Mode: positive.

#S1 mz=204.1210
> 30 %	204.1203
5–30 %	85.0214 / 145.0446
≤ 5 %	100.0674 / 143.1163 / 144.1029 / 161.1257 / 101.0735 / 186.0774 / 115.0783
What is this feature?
Composition C9H18NO4+; not identified further. This scan alone may not settle the call. Eluted at 16 s.

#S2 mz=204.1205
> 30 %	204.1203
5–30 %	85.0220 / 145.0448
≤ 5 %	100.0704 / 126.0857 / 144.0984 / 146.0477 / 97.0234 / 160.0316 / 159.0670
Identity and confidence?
Composition C9H18NO4+; not identified further. Eluted at 17 s.

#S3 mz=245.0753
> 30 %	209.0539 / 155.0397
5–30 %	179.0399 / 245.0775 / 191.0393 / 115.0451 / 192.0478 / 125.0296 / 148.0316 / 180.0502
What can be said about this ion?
Tentatively Pseudouridine, O=c1[nH]cc(C2OC(CO)C(O)C2O)c(=O)[nH]1 (C9H12N2O6, [M+H]+). This scan alone may not settle the call. Estimated probability 0.52. Eluted at 18 s.
Candidates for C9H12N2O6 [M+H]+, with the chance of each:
  52% Pseudouridine, O=c1[nH]cc(C2OC(CO)C(O)C2O)c(=O)[nH]1
  16% 5-(3,4,5-trihydroxyoxan-2-yl)-1H-pyrimidine-2,4-dione, O=c1[nH]cc(C2OCC(O)C(O)C2O)c(=O)[nH]1
  3% NC(=O)c1coc(C2OC(CO)C(O)C2O)n1
  29% not listed
Assigned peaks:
  180.0502: C5H10NO6+ loss of C4H3N
  192.0478: C6H10NO6+ loss of C3H3N
  209.0539: C9H9N2O4+ loss of 2 H2O
  245.0775: precursor

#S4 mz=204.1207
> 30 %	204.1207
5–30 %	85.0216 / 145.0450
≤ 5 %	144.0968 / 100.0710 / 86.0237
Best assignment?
Composition C9H18NO4+; not identified further. This scan alone may not settle the call. Eluted at 18 s.

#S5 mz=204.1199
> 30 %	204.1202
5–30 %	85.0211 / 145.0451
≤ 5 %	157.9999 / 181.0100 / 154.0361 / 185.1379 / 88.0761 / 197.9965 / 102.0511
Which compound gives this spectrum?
Neutral losses: C3H9N to 145.0451. Eluted at 19 s.

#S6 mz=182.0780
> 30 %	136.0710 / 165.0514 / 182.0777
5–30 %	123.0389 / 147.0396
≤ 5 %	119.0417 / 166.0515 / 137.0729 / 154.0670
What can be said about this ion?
Best ion formula, uncertain: C7H13NNaO3+. This scan alone may not settle the call. Estimated probability 0.73. Eluted at 21 s.
Assigned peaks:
  136.0710: C6H11NNaO+ loss of CH2O2
  165.0514: C7H10NaO3+ loss of NH3
  182.0777: precursor

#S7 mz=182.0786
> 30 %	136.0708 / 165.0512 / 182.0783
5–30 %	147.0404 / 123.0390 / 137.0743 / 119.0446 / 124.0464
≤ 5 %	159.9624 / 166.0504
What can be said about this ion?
Best ion formula, uncertain: C7H13NNaO3+. This scan alone may not settle the call. Eluted at 23 s.

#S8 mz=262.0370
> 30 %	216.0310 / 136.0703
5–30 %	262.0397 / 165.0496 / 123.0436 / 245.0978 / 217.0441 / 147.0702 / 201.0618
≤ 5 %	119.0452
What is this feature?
Tentatively tyrosine O-sulfate, NC(Cc1ccc(OS(=O)(=O)O)cc1)C(=O)O (C9H11NO6S, [M+H]+). Class: Carboxylic acids and derivatives. This scan alone may not settle the call. Estimated probability 0.68. Eluted at 23 s.
Candidates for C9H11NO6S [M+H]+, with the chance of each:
  68% tyrosine O-sulfate, NC(Cc1ccc(OS(=O)(=O)O)cc1)C(=O)O
  32% not listed
Assigned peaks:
  123.0436: C7H7O2+ loss of C2H5NO4S
  216.0310: C8H10NO4S+ loss of CH2O2
  262.0397: precursor

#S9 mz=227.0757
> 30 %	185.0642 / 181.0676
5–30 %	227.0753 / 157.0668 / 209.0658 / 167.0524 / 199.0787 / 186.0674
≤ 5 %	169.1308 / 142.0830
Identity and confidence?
Tentatively 5-Acetylamino-6-formylamino-3-methyluracil, CC(=O)Nc1c(NC=O)[nH]c(=O)n(C)c1=O (C8H10N4O4, [M+H]+). This scan alone may not settle the call. Estimated probability 0.54. Eluted at 23 s.
Candidates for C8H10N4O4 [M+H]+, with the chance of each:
  54% 5-Acetylamino-6-formylamino-3-methyluracil, CC(=O)Nc1c(NC=O)[nH]c(=O)n(C)c1=O
  5% CC(=O)Nc1[nH]c(=O)n(C)c(=O)c1NC=O
  41% not listed
Assigned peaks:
  185.0642: C6H9N4O3+ loss of C2H2O
  209.0658: C8H9N4O3+ loss of H2O
  227.0753: precursor

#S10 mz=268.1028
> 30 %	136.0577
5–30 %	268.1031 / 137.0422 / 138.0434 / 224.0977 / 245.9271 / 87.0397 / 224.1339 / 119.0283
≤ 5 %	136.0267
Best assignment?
Likely formula C10H13N5O4 ([M+H]+, ion C10H14N5O4+). This scan alone may not settle the call. Estimated probability 0.83. Eluted at 25 s.
Candidates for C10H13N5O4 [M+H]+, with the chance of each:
  23% Adenosine, Nc1ncnc2c1ncn2C1OC(CO)C(O)C1O
  77% not listed

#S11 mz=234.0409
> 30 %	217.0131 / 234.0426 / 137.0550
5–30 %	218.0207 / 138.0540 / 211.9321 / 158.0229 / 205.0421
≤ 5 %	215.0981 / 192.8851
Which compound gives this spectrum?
Composition C8H12NO5S+; not identified further. This scan alone may not settle the call. Eluted at 25 s.

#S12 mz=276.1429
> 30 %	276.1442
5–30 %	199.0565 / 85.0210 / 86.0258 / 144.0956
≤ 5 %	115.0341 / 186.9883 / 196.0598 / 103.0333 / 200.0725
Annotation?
Best ion formula, uncertain: C12H22NO6+. This scan alone may not settle the call. Eluted at 26 s.

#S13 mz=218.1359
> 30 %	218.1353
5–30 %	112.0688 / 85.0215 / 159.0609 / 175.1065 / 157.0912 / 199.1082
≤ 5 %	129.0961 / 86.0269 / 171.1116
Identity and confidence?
Composition C10H20NO4+; not identified further. Eluted at 27 s.

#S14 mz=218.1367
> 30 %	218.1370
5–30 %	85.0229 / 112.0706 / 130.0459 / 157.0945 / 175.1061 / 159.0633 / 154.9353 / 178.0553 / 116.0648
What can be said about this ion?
Composition C10H20NO4+; not identified further. Eluted at 29 s.

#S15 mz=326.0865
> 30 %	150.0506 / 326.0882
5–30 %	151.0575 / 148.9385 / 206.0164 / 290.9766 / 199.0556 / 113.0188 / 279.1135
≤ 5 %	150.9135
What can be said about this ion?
Composition C14H16NO8+; not identified further. Class: Organooxygen compounds. This scan alone may not settle the call. Estimated probability 0.97. Eluted at 29 s.

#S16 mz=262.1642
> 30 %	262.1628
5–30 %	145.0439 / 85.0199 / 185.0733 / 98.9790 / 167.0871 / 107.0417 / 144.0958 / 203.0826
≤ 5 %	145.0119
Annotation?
Best ion formula, uncertain: C12H24NO5+. This scan alone may not settle the call. Eluted at 31 s.

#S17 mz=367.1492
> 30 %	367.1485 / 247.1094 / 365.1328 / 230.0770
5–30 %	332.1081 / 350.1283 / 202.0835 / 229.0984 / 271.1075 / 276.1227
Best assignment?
Composition C17H23N2O7+; not identified further. This scan alone may not settle the call. Estimated probability 0.92. Eluted at 36 s.
Assigned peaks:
  202.0835: C12H12NO2+ loss of C5H11NO5
  229.0984: C13H13N2O2+ loss of C4H10O5
  271.1075: C15H15N2O3+ loss of C2H8O4
  276.1227: C15H18NO4+ loss of C2H5NO3
  332.1081: C17H18NO6+ loss of H2O + NH3
  367.1485: precursor

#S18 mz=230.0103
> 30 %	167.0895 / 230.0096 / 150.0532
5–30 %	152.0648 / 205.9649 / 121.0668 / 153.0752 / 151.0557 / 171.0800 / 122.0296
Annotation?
Best ion formula, uncertain: C8H8NO5S+. This scan alone may not settle the call. Eluted at 36 s.

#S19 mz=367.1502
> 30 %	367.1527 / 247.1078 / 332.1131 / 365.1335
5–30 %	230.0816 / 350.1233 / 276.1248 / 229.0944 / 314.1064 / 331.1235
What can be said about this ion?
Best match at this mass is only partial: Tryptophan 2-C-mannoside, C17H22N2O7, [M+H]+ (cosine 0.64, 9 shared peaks). Neutral losses: NH3 to 350.1233, H2O + NH3 to 332.1131. Eluted at 37 s.

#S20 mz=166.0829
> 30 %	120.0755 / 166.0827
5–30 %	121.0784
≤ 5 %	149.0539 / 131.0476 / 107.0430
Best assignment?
Ranked ion formulas (unconfirmed): C4H12N3O4+ 0.81. If right, neutral C4H11N3O4, [M+H]+. Under C4H12N3O4+: assigned ions: 149.0539 C4H9N2O4+, 120.0755 C3H10N3O2+. Eluted at 37 s.

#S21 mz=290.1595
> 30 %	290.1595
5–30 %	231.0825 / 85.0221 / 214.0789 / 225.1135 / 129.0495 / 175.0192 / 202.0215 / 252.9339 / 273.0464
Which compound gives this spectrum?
Composition C13H24NO6+; not identified further. This scan alone may not settle the call. Eluted at 49 s.

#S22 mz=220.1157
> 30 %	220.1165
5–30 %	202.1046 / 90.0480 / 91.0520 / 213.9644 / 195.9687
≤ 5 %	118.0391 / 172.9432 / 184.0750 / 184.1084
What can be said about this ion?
Composition C9H18NO5+; not identified further. This scan alone may not settle the call. Eluted at 53 s.

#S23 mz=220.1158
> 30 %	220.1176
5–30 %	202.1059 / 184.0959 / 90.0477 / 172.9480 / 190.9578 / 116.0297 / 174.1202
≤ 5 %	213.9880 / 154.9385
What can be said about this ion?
Composition C9H18NO5+; not identified further. This scan alone may not settle the call. Eluted at 54 s.

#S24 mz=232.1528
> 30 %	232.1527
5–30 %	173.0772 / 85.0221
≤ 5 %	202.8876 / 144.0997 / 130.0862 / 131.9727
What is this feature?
Composition C11H22NO4+; not identified further. Eluted at 57 s.

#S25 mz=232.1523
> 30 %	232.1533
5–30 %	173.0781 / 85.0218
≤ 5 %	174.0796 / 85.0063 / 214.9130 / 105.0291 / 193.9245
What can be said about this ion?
Composition C11H22NO4+; not identified further. This scan alone may not settle the call. Eluted at 58 s.

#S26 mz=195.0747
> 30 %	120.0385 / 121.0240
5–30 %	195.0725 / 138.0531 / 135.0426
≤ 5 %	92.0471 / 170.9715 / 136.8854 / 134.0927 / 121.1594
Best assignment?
Composition C9H11N2O3+; not identified further. This scan alone may not settle the call. Some main peaks are unassigned, so the spectrum may be mixed. Eluted at 58 s.

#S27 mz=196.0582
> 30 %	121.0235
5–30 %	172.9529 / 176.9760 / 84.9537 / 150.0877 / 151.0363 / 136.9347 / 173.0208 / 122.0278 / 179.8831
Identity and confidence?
Composition C9H10NO4+; not identified further. This scan alone may not settle the call. Some main peaks are unassigned, so the spectrum may be mixed. Eluted at 72 s.

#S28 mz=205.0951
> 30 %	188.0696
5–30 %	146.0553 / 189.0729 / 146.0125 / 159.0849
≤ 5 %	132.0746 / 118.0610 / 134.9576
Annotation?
Tentatively Tryptophan, NC(Cc1c[nH]c2ccccc12)C(=O)O (C11H12N2O2, [M+H]+). This scan alone may not settle the call. Estimated probability 0.52. Eluted at 79 s.
Candidates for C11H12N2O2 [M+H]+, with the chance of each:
  52% Tryptophan, NC(Cc1c[nH]c2ccccc12)C(=O)O
  13% 2-(1H-indol-3-ylmethylamino)acetic acid, O=C(O)CNCc1c[nH]c2ccccc12
  35% not listed
Assigned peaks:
  188.0696: C11H10NO2+ loss of NH3

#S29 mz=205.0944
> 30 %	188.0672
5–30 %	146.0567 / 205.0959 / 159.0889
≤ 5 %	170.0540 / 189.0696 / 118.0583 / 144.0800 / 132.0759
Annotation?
Ranked ion formulas (unconfirmed): C9H12F3N2+ 0.22; C9H14N2NaO2+ 0.19. Neutral losses: NH3 to 188.0672. Eluted at 80 s.

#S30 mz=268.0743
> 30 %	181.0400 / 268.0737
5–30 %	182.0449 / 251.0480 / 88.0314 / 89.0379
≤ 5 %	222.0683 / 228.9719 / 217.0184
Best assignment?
Tentatively COc1ccc2nc(SCC(N)C(=O)O)[nH]c2c1 (C11H13N3O3S, [M+H]+). Estimated probability 0.70. Eluted at 91 s.
Candidates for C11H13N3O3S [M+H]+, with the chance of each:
  70% COc1ccc2nc(SCC(N)C(=O)O)[nH]c2c1
  30% not listed
Assigned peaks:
  89.0379: C7H5+ loss of C4H9N3O3S
  222.0683: C10H12N3OS+ loss of CH2O2
  251.0480: C11H11N2O3S+ loss of NH3
  268.0737: precursor

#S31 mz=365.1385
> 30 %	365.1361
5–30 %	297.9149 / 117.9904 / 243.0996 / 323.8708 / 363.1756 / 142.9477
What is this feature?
Composition C20H22NaO5+; not identified further. Another ion of the same compound would help confirm this. Eluted at 107 s.

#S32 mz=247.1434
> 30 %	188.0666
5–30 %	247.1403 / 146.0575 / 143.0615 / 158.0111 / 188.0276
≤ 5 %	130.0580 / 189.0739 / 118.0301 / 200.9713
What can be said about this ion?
Composition C14H19N2O2+; not identified further. This scan alone may not settle the call. Some main peaks are unassigned, so the spectrum may be mixed. Eluted at 116 s.

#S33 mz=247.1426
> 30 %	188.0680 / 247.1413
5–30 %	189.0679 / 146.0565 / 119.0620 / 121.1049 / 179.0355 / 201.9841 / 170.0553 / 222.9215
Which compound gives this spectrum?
Best ion formula, uncertain: C14H19N2O2+. This scan alone may not settle the call. Estimated probability 0.88. Eluted at 118 s.
Assigned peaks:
  188.0680: C11H10NO2+ loss of C3H9N
  247.1413: precursor

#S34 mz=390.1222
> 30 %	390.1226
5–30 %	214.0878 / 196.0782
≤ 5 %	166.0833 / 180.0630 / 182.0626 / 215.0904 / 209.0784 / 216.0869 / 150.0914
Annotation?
Likely formula C16H24NO8S ([M]+, ion C16H24NO8S+). This scan alone may not settle the call. Estimated probability 0.70. Eluted at 120 s.
Candidates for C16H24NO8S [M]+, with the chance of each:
  12% COc1cc(C=CC(=O)OCC[N+](C)(C)C)cc(OC)c1OS(=O)(=O)O (in silico)
  88% not listed
Assigned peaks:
  180.0630: C9H10NO3+
  182.0626: C9H12NOS+
  196.0782: C10H14NOS+ loss of C6H10O7
  209.0784: C11H13O4+ loss of C5H11NO4S
  214.0878: C10H16NO2S+ loss of C6H8O6
  216.0869: C9H14NO5+ loss of C7H10O3S
  390.1226: precursor

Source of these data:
Sample origin: Homo sapiens
Instrument: maXis
Study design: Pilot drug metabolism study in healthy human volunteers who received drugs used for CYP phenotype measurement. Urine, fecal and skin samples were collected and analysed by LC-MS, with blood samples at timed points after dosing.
Clinical group: healthy
Material: urine
Study: DrugMetabolism
Repository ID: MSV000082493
